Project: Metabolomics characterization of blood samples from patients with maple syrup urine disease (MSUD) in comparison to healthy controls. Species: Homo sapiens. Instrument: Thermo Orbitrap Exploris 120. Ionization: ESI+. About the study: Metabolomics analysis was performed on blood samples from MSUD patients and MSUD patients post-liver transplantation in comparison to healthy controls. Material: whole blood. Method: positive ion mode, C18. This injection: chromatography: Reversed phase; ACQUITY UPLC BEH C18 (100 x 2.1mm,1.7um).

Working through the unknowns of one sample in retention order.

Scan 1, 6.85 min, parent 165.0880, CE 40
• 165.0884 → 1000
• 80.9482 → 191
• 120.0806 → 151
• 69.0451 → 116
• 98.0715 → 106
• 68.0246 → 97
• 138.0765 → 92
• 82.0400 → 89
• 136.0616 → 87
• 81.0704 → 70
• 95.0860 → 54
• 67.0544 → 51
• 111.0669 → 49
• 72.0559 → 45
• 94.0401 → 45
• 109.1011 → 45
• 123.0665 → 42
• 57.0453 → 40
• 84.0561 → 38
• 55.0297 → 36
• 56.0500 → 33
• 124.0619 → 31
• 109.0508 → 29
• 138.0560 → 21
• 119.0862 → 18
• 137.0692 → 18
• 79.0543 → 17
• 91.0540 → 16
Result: Precursor loses HCN to 138.0765. Best ion formula, uncertain: C6H9N6+. The call may need more than this one scan.

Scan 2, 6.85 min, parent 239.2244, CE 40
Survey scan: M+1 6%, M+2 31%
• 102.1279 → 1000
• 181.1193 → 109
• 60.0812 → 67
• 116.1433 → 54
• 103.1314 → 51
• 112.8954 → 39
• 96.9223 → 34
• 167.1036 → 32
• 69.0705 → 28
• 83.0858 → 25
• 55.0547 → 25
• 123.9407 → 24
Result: Small ions: 116.1433 C7H18N+, 102.1279 C6H16N+, 60.0812 C3H10N+. No confident formula. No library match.

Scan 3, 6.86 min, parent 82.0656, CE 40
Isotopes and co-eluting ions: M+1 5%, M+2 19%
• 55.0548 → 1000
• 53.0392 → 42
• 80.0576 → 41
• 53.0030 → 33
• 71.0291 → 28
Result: Precursor loses HCN to 55.0548. Best ion formula, uncertain: C5H8N+.

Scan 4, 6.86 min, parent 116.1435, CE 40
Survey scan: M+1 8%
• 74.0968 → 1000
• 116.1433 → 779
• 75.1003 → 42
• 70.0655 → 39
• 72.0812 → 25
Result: Precursor loses C3H6 to 74.0968. Likely formula C7H17N ([M+H]+, ion C7H18N+). Class: Organonitrogen compounds.
Structure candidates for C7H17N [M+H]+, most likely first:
  Butylisopropylamine, CCCCNC(C)C (0.17)
  methanidyl(dipropyl)azanium, [CH2-][NH+](CCC)CCC (0.03)
  something else (0.80)

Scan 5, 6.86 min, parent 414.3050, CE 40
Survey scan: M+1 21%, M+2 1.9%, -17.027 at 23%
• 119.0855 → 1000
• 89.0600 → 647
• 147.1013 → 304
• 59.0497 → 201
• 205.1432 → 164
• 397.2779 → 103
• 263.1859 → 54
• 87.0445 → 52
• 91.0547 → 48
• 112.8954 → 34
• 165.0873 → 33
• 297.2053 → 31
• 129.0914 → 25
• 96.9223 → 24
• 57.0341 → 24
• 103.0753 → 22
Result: Likely formula C19H40O8 ([M+NH4]+, ion C19H44NO8+).

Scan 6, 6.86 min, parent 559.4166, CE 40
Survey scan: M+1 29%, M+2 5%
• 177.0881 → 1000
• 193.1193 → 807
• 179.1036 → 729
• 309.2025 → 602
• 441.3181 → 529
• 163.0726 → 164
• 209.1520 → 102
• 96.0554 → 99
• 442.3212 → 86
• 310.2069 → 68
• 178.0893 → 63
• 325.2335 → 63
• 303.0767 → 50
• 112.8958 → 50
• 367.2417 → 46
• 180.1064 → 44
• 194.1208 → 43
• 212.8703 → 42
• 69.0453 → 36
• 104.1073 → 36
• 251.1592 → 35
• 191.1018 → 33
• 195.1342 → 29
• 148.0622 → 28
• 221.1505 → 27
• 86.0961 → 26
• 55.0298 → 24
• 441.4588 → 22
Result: Small ions: 96.0554 C4H6N3+. Formula candidates: C27H55N6O6+ 0.08. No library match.

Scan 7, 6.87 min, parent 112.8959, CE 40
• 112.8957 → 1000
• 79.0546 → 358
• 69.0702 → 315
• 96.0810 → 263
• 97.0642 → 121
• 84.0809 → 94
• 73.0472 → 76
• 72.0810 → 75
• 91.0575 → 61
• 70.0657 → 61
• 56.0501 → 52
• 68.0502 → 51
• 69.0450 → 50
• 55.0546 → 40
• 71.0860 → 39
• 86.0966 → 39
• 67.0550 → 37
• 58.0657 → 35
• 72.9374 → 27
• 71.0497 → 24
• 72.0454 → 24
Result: No confident formula. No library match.

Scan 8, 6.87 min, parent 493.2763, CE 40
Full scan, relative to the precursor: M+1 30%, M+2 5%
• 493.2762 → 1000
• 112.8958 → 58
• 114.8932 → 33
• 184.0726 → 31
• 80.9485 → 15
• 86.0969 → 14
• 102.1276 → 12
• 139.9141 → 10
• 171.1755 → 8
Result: Small ions: 102.1276 C6H16N+, 86.0969 C5H12N+. No confident formula. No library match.

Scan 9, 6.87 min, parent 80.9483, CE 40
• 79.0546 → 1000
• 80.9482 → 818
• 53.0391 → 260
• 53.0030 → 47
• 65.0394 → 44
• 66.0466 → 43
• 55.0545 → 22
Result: No confident formula. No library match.

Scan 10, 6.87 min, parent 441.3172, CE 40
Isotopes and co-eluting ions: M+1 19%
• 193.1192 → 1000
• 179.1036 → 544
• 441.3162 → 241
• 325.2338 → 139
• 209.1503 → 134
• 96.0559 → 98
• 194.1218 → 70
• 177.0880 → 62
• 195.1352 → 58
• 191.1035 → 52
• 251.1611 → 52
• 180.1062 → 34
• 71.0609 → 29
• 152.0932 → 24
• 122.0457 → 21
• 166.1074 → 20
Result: Small ions: 96.0559 C4H6N3+. Formula candidates: C21H41N6O4+ 0.36. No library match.

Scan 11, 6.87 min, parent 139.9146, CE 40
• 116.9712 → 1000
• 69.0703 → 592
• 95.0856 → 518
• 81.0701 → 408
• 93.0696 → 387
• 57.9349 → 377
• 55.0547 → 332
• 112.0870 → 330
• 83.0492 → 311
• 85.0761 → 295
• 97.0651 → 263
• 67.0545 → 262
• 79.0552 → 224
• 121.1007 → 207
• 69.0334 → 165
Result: No confident formula. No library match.

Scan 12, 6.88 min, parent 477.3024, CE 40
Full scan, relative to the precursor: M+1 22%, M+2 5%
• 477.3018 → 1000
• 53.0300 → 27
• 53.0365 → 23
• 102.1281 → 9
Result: The ion is C22H46NaO9+. This ion alone may not settle the call.

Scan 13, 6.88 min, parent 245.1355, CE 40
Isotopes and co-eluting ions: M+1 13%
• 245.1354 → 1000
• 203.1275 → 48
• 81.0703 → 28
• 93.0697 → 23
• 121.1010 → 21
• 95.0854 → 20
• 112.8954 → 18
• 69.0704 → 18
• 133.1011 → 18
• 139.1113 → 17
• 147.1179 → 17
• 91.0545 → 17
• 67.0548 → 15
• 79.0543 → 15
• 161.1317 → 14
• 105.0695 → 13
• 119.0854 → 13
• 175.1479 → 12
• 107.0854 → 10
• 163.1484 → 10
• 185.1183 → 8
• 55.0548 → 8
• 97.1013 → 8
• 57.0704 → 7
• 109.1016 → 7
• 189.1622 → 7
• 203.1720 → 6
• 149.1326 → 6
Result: Small ions: 133.1011 C10H13+, 121.1010 C9H13+, 95.0854 C7H11+, 93.0697 C7H9+, 91.0545 C7H7+, 81.0703 C6H9+, 69.0704 C5H9+, 67.0548 C5H7+. Formula candidates: C10H22NaO5+ 0.22. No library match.

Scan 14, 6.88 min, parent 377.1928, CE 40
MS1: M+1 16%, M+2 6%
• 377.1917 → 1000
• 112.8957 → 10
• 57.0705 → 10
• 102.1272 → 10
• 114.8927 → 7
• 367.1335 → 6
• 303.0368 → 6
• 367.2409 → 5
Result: The ion is C16H34KO7+. This ion alone may not settle the call.

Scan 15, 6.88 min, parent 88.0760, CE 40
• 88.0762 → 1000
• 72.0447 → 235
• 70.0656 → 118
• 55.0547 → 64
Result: Precursor loses H2O to 70.0656. Likely formula C4H9NO ([M+H]+, ion C4H10NO+). The spectrum may be mixed.
Structure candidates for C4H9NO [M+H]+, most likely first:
  Dimethylacetamide, CC(=O)N(C)C (0.34)
  Butyramide, CCCC(N)=O (0.14)
  Isobutyramide, CC(C)C(N)=O (0.11)
  3-aminobut-3-en-1-ol, C=C(N)CCO (0.04)
  3-iminobutan-1-ol, CC(=N)CCO (0.04)
  something else (0.33)

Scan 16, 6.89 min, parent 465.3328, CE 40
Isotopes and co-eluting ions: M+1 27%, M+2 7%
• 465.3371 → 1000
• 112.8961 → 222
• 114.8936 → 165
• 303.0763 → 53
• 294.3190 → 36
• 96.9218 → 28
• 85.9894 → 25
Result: The ion is C26H50KO4+. This ion alone may not settle the call.

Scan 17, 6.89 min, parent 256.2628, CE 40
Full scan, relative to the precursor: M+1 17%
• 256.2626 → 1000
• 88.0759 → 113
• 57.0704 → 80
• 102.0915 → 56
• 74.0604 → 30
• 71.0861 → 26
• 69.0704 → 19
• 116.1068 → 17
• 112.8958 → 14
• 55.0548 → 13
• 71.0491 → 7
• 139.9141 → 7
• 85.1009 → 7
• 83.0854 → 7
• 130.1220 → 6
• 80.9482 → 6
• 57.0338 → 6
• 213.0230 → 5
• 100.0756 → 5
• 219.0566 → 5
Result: Likely Palmitamide, CCCCCCCCCCCCCCCC(N)=O or a close isomer (C16H33NO, [M+H]+). Class: Fatty Acyls.
Structure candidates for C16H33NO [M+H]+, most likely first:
  Palmitamide, CCCCCCCCCCCCCCCC(N)=O (0.87)
  something else (0.13)

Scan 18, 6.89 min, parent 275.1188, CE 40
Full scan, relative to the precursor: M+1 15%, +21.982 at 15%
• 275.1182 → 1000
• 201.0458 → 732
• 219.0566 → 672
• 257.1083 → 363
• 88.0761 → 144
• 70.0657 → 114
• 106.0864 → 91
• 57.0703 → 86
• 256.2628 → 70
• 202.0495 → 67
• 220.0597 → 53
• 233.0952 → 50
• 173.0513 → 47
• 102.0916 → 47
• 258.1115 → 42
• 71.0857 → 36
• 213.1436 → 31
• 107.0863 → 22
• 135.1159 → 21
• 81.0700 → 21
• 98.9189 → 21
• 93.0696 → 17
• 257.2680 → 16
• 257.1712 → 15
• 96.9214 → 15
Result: Precursor loses H2O to 257.1083, C4H8 to 219.0566. Small ions: 106.0864 C4H12NO2+, 102.0916 C5H12NO+, 88.0761 C4H10NO+, 70.0657 C4H8N+, 57.0703 C4H9+. No confident formula. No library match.

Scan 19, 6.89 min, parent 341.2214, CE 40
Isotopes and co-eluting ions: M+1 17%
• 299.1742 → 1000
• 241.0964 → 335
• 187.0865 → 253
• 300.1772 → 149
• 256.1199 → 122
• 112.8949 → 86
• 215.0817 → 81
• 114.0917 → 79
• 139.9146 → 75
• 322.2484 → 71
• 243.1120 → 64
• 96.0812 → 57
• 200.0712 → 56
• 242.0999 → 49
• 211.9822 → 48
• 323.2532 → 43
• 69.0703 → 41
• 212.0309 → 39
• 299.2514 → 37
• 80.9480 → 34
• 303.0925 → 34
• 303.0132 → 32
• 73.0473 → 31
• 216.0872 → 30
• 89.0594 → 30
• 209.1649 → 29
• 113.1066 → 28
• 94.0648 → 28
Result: Precursor loses C3H6 to 299.1742. Small ions: 114.0917 C6H12NO+, 96.0812 C6H10N+. No confident formula. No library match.
